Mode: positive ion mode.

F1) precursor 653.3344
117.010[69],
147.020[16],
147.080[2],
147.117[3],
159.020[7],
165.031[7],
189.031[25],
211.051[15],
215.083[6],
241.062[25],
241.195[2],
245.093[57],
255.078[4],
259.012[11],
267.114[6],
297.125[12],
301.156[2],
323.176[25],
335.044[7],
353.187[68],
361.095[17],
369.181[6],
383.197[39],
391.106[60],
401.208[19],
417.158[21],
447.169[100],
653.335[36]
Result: Tentative composition C34H55O8P2+. RT = 2064 s.
Annotated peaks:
653.335 = C34H55O8P2+ precursor
447.169 = C20H33O7P2+
417.158 = C19H31O6P2+
391.106 = C16H25O7P2+
383.197 = C20H32O5P+
369.181 = C19H30O5P+
361.095 = C15H23O6P2+
353.187 = C19H30O4P+
335.044 = C12H17O7P2+
323.176 = C18H28O3P+
297.125 = C15H22O4P+
267.114 = C14H20O3P+
259.012 = C6H13O7P2+
255.078 = C12H16O4P+
245.093 = C11H18O4P+
241.062 = C11H14O4P+
215.083 = C10H16O3P+
211.051 = C10H12O3P+
189.031 = C7H10O4P+
165.031 = C5H10O4P+
159.020 = C6H8O3P+
147.020 = C5H8O3P+

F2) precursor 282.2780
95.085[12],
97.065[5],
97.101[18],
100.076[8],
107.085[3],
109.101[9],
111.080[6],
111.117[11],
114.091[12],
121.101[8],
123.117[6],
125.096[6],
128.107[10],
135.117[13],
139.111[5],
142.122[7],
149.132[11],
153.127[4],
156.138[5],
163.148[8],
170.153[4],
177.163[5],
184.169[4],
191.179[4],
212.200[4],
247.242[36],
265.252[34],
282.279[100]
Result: Tentatively the lipid FA 18:1 amide (C18H35NO, [M+H]+). RT = 2159 s.
Annotated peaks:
282.279 = C18H36NO+ precursor
265.252 = C18H33O+ (loss of NH3)
247.242 = C18H31+ (loss of H2O + NH3)
212.200 = C13H26NO+ (loss of C5H10)
184.169 = C11H22NO+ (loss of C7H14)
170.153 = C10H20NO+
156.138 = C9H18NO+
153.127 = C10H17O+
149.132 = C11H17+
142.122 = C8H16NO+
139.111 = C9H15O+
135.117 = C10H15+
128.107 = C7H14NO+
125.096 = C8H13O+
123.117 = C9H15+
121.101 = C9H13+
114.091 = C6H12NO+
111.117 = C8H15+
111.080 = C7H11O+
109.101 = C8H13+
107.085 = C8H11+
100.076 = C5H10NO+
97.101 = C7H13+
97.065 = C6H9O+
95.085 = C7H11+

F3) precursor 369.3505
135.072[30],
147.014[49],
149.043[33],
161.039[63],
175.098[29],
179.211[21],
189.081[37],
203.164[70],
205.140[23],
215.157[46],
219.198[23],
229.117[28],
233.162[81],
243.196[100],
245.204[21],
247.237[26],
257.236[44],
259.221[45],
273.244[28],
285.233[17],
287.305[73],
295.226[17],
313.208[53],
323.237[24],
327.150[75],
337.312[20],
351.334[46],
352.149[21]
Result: Ion formula C27H45+; adduct and structure open. A better scan would help confirm this. Much of the strong signal is not assigned to this ion. RT = 2051 s

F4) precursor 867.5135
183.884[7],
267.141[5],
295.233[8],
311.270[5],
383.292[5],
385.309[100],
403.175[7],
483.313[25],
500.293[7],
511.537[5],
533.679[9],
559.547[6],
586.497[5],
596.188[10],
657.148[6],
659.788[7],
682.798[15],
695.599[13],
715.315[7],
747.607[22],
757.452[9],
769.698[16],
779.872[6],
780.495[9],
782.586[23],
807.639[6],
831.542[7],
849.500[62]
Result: Tentative composition C50H76O10P+. Another ion of the same compound would help confirm this. RT = 2078 s

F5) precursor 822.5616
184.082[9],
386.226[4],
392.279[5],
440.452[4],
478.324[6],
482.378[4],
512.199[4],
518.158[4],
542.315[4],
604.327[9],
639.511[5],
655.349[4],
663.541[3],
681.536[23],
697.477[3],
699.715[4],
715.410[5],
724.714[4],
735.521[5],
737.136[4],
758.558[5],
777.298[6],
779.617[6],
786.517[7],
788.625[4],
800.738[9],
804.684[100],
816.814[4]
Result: Tentative composition C46H81NO9P+. RT = 2048 s

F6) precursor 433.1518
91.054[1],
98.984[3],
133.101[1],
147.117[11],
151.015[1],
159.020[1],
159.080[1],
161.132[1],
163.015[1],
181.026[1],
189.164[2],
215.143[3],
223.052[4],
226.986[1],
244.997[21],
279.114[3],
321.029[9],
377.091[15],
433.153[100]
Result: Neutral losses: C4H8 to 377.091. By mass alone: 161.132 C12H17+, 147.117 C11H15+. Formula candidates: C19H31O7P2+ 0.35; C24H27NaO4P+ 0.09. RT = 2139 s

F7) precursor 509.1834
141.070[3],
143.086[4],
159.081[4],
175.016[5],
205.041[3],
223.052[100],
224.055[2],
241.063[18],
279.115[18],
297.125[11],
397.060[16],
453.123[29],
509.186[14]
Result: Reads as metal adduct ion. RT = 2125 s

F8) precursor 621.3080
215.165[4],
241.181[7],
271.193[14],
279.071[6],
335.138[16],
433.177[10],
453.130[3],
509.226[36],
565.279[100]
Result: Ion formula C33H51O7P2+; adduct and structure open. A better scan would help confirm this. RT = 2164 s

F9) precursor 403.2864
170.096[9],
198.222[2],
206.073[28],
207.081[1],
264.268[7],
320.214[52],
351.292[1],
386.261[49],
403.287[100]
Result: Neutral losses: NH3 to 386.261. By mass alone: 170.096 C12H12N+. Formula candidates: C25H40ClN2+ 0.32. RT = 2039 s

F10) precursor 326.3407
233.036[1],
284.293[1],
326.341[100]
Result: Tentative composition C21H44NO+. A better scan would help confirm this. RT = 2087 s

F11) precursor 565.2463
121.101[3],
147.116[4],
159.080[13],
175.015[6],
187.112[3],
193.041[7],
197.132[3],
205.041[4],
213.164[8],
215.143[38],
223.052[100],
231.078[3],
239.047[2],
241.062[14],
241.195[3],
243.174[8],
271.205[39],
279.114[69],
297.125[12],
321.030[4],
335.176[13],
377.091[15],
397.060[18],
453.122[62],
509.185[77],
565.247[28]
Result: Tentative composition C29H43O7P2+. RT = 2121 s.
Annotated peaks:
565.247 = C29H43O7P2+ precursor
509.185 = C25H35O7P2+ (loss of C4H8)
453.122 = C21H27O7P2+
397.060 = C17H19O7P2+
377.091 = C15H23O7P2+
335.176 = C19H28O3P+
297.125 = C15H22O4P+
279.114 = C15H20O3P+
271.205 = C19H27O+
243.174 = C17H23O+
241.062 = C11H14O4P+
223.052 = C11H12O3P+
215.143 = C15H19O+
213.164 = C16H21+
175.015 = C6H8O4P+
159.080 = C11H11O+

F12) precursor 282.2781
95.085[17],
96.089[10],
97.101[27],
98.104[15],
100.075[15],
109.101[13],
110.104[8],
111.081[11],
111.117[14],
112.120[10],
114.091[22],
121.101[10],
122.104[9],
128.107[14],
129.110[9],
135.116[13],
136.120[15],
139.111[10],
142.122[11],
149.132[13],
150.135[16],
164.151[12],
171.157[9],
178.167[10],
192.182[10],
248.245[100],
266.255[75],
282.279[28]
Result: Ion formula C18H36NO+; adduct and structure open. Much of the strong signal is not assigned to this ion. RT = 2070 s

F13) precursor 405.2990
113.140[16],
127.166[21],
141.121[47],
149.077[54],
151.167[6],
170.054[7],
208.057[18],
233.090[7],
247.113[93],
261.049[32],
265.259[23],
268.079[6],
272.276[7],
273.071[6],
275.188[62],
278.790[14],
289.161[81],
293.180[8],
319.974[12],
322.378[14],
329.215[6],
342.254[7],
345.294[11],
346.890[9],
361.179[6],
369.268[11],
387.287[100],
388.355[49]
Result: Tentative composition C25H41O4+. Much of the strong signal is not assigned to this ion. RT = 2090 s

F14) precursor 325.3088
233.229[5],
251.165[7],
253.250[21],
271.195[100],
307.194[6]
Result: Ion formula C21H41O2+; adduct and structure open. A better scan would help confirm this. RT = 2107 s

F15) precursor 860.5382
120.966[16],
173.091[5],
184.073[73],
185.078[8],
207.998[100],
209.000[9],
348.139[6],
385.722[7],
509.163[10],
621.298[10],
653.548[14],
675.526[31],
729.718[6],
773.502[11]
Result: Tentative composition C48H79NO10P+. Another ion of the same compound would help confirm this. RT = 2149 s.
Annotated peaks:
653.548 = C43H73O4+
348.139 = C25H18NO+
184.073 = C5H15NO4P+

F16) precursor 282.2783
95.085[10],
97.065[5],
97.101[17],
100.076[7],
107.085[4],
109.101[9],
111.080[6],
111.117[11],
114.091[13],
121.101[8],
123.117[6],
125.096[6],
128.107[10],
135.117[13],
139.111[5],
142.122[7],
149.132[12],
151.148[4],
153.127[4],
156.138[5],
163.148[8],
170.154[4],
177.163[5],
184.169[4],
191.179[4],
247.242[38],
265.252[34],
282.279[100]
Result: Tentatively the lipid FA 18:1 amide (C18H35NO, [M+H]+). RT = 2095 s.
Annotated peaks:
282.279 = C18H36NO+ precursor
265.252 = C18H33O+ (loss of NH3)
247.242 = C18H31+ (loss of H2O + NH3)
184.169 = C11H22NO+ (loss of C7H14)
170.154 = C10H20NO+
156.138 = C9H18NO+
153.127 = C10H17O+
151.148 = C11H19+
149.132 = C11H17+
142.122 = C8H16NO+
139.111 = C9H15O+
135.117 = C10H15+
128.107 = C7H14NO+
125.096 = C8H13O+
123.117 = C9H15+
121.101 = C9H13+
114.091 = C6H12NO+
111.117 = C8H15+
111.080 = C7H11O+
109.101 = C8H13+
107.085 = C8H11+
100.076 = C5H10NO+
97.101 = C7H13+
97.065 = C6H9O+
95.085 = C7H11+

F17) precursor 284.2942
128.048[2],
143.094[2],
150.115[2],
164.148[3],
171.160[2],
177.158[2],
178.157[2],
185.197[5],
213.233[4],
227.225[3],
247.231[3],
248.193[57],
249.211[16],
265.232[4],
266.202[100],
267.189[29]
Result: Tentative composition C18H38NO+. A better scan would help confirm this. Much of the strong signal is not assigned to this ion. RT = 2062 s

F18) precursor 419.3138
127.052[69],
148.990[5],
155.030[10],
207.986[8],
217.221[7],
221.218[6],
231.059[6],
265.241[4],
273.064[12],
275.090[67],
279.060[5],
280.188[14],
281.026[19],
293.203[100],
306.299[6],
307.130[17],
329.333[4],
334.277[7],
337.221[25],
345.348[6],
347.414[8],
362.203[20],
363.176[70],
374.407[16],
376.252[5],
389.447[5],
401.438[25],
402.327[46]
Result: Ion formula C26H43O4+; adduct and structure open. A better scan would help confirm this. Much of the strong signal is not assigned to this ion. RT = 2162 s

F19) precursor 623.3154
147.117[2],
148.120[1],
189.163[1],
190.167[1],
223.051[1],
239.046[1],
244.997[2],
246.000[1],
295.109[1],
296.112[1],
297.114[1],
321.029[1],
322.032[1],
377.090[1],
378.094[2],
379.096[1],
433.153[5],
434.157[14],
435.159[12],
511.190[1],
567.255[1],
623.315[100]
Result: Tentative composition C33H51O7P2+. What was isolated is the M+2 isotope of that ion. RT = 2121 s

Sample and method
Organism: Mus musculus
Acquired on: LTQ Orbitrap Velos
Preparation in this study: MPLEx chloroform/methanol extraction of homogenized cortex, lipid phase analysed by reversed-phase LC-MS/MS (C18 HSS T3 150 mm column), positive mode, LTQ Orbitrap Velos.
Strain: C57BL/6J
Material: brain cortex
Treatment: wild-type West Nile virus
Method: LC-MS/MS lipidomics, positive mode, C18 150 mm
Time: 4 days
Extract: MPLEx chloroform/methanol, lipid phase
Project: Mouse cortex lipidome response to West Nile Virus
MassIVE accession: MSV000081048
